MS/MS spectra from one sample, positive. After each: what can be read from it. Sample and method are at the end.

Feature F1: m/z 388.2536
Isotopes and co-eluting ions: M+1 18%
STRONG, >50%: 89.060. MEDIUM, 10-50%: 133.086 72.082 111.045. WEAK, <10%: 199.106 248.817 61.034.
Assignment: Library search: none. Ranked ion formulas (unconfirmed): C20H38NO4S+ 0.21. Small ions: 89.060 C4H9O2+, 72.082 C4H10N+. tR 1418 s. Energy setting: 35.

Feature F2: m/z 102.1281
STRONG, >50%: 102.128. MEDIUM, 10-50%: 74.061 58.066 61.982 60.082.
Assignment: Likely formula C6H15N ([M+H]+, ion C6H16N+). The spectrum may be mixed. tR 1378 s. Energy setting: 35.

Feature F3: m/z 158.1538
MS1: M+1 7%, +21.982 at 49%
STRONG, >50%: 158.154 [C9H20NO+ precursor]. MEDIUM, 10-50%: 58.066 [C3H8N+]. WEAK, <10%: 102.092 [C5H12NO+] 123.117 [C9H15+] 95.086 [C7H11+] 72.082 [C4H10N+].
Assignment: Likely formula C9H19NO ([M+H]+, ion C9H20NO+). (p = 0.85). tR 1404 s. Energy setting: 35.
Structure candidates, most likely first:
  2,2,6,6-Tetramethyl-4-piperidinol, CC1(C)CC(O)CC(C)(C)N1 as [M+H]+, p=0.28
  1-(1,1-dimethylpiperidin-1-ium-2-yl)ethanol, CC(O)C1CCCC[N+]1(C)C as [M]+, p=0.06
  other, p=0.66

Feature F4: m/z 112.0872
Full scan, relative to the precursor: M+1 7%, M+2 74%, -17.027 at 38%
STRONG, >50%: 95.061 [C5H7N2+].
Assignment: Likely formula C5H9N3 ([M+H]+, ion C5H10N3+). (p = 0.89). tR 1391 s. Energy setting: 35.

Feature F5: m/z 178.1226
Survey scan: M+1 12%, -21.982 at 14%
STRONG, >50%: 178.123 [C11H16NO+ precursor]. WEAK, <10%: 121.089 88.022 135.105 160.112 [C11H14N+] 96.883 87.943 145.088 83.913.
Assignment: Tentative composition C11H16NO+. (p = 0.87). tR 1395 s. Energy setting: 35.
Structure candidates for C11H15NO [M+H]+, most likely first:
  3,7-dimethyl-5,6,7,8-tetrahydroquinolin-6-ol, Cc1cnc2c(c1)CC(O)C(C)C2, p=0.27
  Mephedrone, CNC(C)C(=O)c1ccc(C)cc1, p=0.13
  CC1CC2=C(C1=O)N(C)CCC=C2 (in silico), p=0.03
  other, p=0.57

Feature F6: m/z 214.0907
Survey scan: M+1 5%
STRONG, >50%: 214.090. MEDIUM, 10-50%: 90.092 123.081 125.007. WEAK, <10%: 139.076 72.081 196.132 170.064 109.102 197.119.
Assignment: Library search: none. Ranked ion formulas (unconfirmed): C10H16NO2S+ 0.57. Top candidate: [M+H]+ of C10H15NO2S. Assuming C10H16NO2S+: assigned ions: 170.064 C8H12NOS+, 139.076 C8H11O2+, 125.007 C6H5OS+, 123.081 C8H11O+, 109.102 C8H13+, 90.092 C4H12NO+, 72.081 C4H10N+. tR 1390 s. Energy setting: 35.

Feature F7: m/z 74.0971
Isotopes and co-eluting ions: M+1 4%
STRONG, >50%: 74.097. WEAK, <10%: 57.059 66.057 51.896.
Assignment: Tentative composition C4H12N+. tR 1376 s. Energy setting: 35.

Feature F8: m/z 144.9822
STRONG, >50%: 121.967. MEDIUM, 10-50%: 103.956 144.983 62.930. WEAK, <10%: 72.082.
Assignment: Likely inorganic or metal-containing ion. (p = 0.80). tR 1420 s. Energy setting: 35.

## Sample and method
Organism or sample type: Mus musculus
MS platform: Thermo Q Exactive Orbitrap
Study design: Primary NK cells from human blood and mouse spleen were profiled by metabolomics either freshly isolated or after 3 days of IL-2/IL-15 culture. The design compares naive and cytokine-activated NK cells.
Sample metadata: material: primary NK cells from spleen; treatment: IL-2 and IL-15 stimulation
Title: Primary human and mouse NK cell metabolomics
Repository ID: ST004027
